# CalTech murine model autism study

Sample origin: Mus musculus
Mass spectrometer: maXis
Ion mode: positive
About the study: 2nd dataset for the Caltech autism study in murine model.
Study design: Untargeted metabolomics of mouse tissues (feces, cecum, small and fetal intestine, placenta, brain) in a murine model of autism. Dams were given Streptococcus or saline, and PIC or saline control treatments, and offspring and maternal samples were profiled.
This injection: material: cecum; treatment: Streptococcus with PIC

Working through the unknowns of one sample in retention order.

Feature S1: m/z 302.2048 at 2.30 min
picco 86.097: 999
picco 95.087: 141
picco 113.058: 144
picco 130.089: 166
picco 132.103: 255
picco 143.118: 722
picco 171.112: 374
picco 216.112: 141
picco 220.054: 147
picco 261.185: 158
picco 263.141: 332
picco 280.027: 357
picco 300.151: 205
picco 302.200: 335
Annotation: Low-mass fragments fit 132.103 C6H14NO2+, 86.097 C5H12N+. Formula candidates: C14H28N3O4+ (score 0.09, explains 43%).

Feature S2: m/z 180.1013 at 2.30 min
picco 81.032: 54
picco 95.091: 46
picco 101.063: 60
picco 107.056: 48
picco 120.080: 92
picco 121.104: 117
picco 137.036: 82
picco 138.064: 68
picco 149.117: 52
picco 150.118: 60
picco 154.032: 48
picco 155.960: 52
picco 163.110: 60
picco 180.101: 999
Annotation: Ion C10H14NO2+, likely [M+H]+ of C10H13NO2; structure open.

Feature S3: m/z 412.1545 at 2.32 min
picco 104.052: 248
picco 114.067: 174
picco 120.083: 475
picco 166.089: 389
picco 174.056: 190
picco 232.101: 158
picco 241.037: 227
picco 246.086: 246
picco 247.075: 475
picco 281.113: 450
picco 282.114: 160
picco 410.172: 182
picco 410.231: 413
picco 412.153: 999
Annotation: Unassigned.

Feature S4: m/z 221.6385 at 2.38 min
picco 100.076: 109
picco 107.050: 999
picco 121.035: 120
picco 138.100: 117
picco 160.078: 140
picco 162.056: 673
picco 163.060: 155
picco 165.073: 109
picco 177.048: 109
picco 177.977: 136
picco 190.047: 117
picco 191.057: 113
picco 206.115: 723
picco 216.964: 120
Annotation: Not annotated.

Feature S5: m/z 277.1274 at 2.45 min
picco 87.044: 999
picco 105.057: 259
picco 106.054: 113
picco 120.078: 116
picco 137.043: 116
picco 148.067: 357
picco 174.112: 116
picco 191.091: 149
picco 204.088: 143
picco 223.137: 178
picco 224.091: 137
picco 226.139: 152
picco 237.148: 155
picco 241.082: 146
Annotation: Low-mass fragments fit 87.044 C4H7O2+.

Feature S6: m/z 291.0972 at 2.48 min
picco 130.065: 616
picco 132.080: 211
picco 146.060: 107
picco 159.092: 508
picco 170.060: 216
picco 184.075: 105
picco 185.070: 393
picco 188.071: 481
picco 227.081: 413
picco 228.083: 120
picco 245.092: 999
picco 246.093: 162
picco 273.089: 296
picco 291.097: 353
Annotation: Tentatively Malonyltryptophan, O=C(O)CC(=O)NC(Cc1c[nH]c2ccccc12)C(=O)O (C14H14N2O5, [M+H]+). Confidence 0.66.
Structure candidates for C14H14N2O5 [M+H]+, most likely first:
- Malonyltryptophan, O=C(O)CC(=O)NC(Cc1c[nH]c2ccccc12)C(=O)O (0.66)
- none of these (0.34)
Peak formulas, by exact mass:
- 130.065 = C9H8N+ loss of C5H7NO5
- 132.080 = C9H10N+ loss of C5H5NO5
- 146.060 = C9H8NO+ loss of C5H7NO4
- 159.092 = C10H11N2+ loss of C4H4O5
- 170.060 = C11H8NO+ loss of C3H7NO4
- 184.075 = C12H10NO+ loss of C2H5NO4
- 185.070 = C11H9N2O+ loss of C3H6O4
- 188.071 = C11H10NO2+ loss of C3H5NO3
- 227.081 = C13H11N2O2+ loss of CH2O2 + H2O
- 245.092 = C13H13N2O3+ loss of CH2O2
- 273.089 = C14H13N2O4+ loss of H2O
- 291.097 = precursor

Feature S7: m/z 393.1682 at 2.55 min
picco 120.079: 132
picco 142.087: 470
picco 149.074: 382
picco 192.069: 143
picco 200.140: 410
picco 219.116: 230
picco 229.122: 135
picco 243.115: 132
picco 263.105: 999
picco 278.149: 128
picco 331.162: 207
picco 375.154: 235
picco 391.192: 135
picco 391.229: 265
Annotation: Low-mass fragments fit 142.087 C7H12NO2+. Formula candidates: C16H29N2O7S+ (score 0.17, explains 70%).

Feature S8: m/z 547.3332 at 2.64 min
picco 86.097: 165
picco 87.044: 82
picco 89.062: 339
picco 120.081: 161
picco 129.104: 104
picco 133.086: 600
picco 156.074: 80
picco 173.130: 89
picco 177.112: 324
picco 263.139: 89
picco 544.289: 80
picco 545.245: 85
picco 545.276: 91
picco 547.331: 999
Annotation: Low-mass fragments fit 120.081 C8H10N+, 87.044 C4H7O2+, 86.097 C5H12N+.

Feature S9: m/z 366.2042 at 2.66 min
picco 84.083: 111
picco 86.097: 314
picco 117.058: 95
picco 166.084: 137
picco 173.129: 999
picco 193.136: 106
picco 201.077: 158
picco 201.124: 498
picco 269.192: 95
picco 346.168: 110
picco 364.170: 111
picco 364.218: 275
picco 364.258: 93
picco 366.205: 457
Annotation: Ion C18H28N3O5+, likely [M+H]+ of C18H27N3O5; structure open. This scan alone may not settle the call. Confidence 0.75.
Structure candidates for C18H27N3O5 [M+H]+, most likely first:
- Ser-Ile-Phe, CCC(C)C(NC(=O)C(N)CO)C(=O)NC(Cc1ccccc1)C(=O)O (0.12)
- Ser-Leu-Phe, CC(C)CC(NC(=O)C(N)CO)C(=O)NC(Cc1ccccc1)C(=O)O (0.10)
- CC(C)CC(NC(=O)C(O)CN)C(=O)NC(Cc1ccccc1)C(=O)O (0.06)
- Leu-Ser-Phe, CC(C)CC(N)C(=O)NC(CO)C(=O)NC(Cc1ccccc1)C(=O)O (0.06)
- Thr-Val-Phe, CC(C)C(NC(=O)C(N)C(C)O)C(=O)NC(Cc1ccccc1)C(=O)O (0.05)
- none of these (0.61)
Peak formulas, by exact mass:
- 86.097 = C5H12N+
- 173.129 = C8H17N2O2+ loss of C10H11NO3
- 201.077 = C9H13O5+ loss of C9H15N3
- 201.124 = C9H17N2O3+ loss of C9H11NO2
- 366.205 = precursor

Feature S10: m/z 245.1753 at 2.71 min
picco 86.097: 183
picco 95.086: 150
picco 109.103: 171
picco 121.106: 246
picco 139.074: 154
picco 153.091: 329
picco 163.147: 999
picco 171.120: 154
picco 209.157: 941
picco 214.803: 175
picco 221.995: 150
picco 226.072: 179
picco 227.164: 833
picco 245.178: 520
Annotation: Losses from the precursor: H2O to 227.164. Low-mass fragments fit 95.086 C7H11+, 86.097 C5H12N+.

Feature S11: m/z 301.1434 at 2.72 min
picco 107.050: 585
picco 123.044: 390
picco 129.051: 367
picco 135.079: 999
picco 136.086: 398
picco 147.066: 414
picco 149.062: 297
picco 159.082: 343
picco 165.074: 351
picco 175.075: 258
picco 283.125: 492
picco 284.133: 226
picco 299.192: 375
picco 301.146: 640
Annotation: Ion C18H21O4+, likely [M+H]+ of C18H20O4; structure open. Some main peaks are unassigned, so the spectrum may be mixed.

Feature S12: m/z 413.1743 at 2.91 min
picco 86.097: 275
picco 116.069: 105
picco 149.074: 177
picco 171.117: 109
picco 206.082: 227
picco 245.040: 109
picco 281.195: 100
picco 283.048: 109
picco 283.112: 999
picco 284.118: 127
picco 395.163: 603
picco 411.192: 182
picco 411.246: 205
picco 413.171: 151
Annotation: Ion C19H29N2O6S+, likely [M+H]+ of C19H28N2O6S; structure open. This scan alone may not settle the call. Confidence 0.91.
Structure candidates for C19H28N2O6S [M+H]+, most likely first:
- CC(C)(CO)C(O)C(=O)NCCC(=O)NCCSC(=O)Cc1ccc(O)cc1 (in silico) (0.17)
- none of these (0.83)
Peak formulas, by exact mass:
- 86.097 = C5H12N+
- 149.074 = C5H13N2OS+
- 171.117 = C13H15+
- 206.082 = C11H12NO3+
- 283.112 = C13H19N2O3S+ loss of C6H10O3
- 395.163 = C19H27N2O5S+ loss of H2O
- 413.171 = precursor

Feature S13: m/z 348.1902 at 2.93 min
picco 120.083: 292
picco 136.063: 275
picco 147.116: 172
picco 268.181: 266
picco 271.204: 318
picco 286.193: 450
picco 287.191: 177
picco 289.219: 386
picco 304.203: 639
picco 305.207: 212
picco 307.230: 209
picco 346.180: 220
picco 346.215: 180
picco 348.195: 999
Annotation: No annotation.

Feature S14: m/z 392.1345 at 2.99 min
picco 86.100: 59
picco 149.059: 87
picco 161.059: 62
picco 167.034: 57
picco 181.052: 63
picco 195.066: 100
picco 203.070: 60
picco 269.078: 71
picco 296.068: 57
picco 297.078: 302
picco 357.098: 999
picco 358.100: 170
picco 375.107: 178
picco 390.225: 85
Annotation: Ion C19H22NO8+, likely [M+NH4]+ of C19H18O8; structure open. Confidence 0.87.
Peak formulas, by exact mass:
- 149.059 = C9H9O2+
- 161.059 = C10H9O2+
- 167.034 = C8H7O4+
- 195.066 = C10H11O4+ loss of C9H11NO4
- 203.070 = C12H11O3+ loss of C7H11NO5
- 297.078 = C17H13O5+ loss of C2H9NO3
- 357.098 = C19H17O7+ loss of H2O + NH3
- 375.107 = C19H19O8+ loss of NH3

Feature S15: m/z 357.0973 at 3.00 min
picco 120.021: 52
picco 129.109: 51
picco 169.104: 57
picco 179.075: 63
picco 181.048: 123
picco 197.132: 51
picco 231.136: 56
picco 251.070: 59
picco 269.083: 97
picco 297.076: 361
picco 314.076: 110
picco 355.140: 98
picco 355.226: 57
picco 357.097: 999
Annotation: Tentative composition C19H17O7+.

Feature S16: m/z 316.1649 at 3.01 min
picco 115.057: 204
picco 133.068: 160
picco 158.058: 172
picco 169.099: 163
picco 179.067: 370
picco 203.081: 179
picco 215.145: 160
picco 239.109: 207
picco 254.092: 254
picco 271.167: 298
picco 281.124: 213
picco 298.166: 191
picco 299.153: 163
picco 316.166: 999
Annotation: Tentative composition C17H22N3O3+.

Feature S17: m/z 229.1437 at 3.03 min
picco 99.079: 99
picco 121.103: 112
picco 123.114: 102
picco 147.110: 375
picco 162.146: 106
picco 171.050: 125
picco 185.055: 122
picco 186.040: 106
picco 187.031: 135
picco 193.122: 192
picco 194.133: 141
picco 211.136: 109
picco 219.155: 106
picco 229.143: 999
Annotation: Tentative composition C12H21O4+.

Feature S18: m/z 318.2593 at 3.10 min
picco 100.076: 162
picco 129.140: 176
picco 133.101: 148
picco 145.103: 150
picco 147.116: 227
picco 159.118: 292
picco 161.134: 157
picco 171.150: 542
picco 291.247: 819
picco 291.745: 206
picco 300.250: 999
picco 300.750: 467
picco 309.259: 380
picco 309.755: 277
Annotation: Losses from the precursor: H2O to 300.250. Low-mass fragments fit 129.140 C7H17N2+.

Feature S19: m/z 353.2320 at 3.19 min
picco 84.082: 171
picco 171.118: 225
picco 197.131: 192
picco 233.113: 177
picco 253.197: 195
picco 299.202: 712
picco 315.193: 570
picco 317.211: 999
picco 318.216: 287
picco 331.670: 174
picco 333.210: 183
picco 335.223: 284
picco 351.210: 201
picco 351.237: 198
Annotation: Losses from the precursor: H2O to 335.223, 2 H2O to 317.211, 3 H2O to 299.202. Low-mass fragments fit 84.082 C5H10N+.

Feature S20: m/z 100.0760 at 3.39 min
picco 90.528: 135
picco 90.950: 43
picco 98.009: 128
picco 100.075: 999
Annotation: Tentative composition C5H10NO+. Another ion of the same compound would help confirm this.

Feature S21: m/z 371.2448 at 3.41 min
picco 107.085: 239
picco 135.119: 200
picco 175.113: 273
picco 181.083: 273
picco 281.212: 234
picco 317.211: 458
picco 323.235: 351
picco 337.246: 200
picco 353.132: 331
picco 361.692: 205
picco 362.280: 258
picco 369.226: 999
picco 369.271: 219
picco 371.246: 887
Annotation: Not annotated.

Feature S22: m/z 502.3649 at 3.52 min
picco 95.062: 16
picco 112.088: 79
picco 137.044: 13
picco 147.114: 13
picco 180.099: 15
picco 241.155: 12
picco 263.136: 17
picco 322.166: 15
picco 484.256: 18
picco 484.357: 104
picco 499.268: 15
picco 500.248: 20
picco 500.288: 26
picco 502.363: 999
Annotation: Tentative composition C29H48N3O4+. Confidence 0.81.
Peak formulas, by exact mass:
- 112.088 = C5H10N3+
- 180.099 = C5H14N3O4+
- 241.155 = C12H21N2O3+
- 484.357 = C29H46N3O3+ loss of H2O
- 502.363 = precursor

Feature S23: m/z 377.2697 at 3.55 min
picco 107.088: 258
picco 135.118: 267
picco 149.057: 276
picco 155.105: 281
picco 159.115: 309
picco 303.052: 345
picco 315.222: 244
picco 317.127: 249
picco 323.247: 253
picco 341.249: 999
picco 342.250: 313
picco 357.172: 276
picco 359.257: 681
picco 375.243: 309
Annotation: Tentative composition C23H37O4+. Some main peaks are unassigned, so the spectrum may be mixed.

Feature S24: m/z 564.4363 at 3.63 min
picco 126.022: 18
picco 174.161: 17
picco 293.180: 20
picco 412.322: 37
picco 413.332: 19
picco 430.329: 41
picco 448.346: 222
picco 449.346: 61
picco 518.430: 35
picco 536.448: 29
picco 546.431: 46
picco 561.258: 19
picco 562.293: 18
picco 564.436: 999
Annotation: Losses from the precursor: CH2O2 to 518.430. Low-mass fragments fit 174.161 C8H20N3O+.

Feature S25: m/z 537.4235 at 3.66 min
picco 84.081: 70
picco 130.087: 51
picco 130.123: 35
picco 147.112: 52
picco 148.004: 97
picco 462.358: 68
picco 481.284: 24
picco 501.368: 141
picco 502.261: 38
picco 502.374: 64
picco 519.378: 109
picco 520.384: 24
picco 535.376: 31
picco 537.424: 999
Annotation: Low-mass fragments fit 147.112 C6H15N2O2+, 130.087 C6H12NO2+, 84.081 C5H10N+.

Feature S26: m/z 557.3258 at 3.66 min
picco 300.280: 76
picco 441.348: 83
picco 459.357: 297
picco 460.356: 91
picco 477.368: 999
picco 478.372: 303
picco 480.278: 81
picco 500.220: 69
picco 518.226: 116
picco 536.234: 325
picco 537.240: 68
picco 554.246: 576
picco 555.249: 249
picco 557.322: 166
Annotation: Tentative composition C28H49N2O7S+. Some main peaks are unassigned, so the spectrum may be mixed.

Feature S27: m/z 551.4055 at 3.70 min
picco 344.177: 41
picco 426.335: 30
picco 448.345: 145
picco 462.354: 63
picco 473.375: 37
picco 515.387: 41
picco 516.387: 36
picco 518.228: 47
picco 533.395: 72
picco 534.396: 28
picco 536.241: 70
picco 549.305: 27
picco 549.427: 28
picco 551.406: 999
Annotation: Tentative composition C31H55N2O6+.

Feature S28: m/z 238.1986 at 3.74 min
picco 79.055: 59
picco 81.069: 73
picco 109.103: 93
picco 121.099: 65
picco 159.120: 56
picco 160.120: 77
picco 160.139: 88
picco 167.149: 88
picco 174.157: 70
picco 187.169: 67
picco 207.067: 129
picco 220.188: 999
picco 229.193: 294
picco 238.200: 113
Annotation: Losses from the precursor: H2O to 220.188.

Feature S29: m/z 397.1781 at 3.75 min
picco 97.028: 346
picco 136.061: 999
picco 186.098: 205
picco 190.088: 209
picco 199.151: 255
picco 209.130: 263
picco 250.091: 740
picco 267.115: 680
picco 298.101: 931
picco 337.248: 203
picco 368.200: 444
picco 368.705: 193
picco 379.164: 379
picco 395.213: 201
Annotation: Ion C19H29N2O5S+, likely [M+H]+ of C19H28N2O5S; structure open. This scan alone may not settle the call. Confidence 0.92.
Structure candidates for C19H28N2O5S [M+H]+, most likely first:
- CC(C)(CO)C(O)C(=O)NCCC(=O)NCCSC(=O)Cc1ccccc1 (in silico) (0.19)
- none of these (0.81)
Peak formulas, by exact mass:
- 97.028 = C5H5O2+
- 136.061 = C4H10NO4+
- 190.088 = C8H16NO2S+
- 199.151 = C12H23S+ loss of C7H6N2O5
- 250.091 = C13H16NO2S+ loss of C6H13NO3
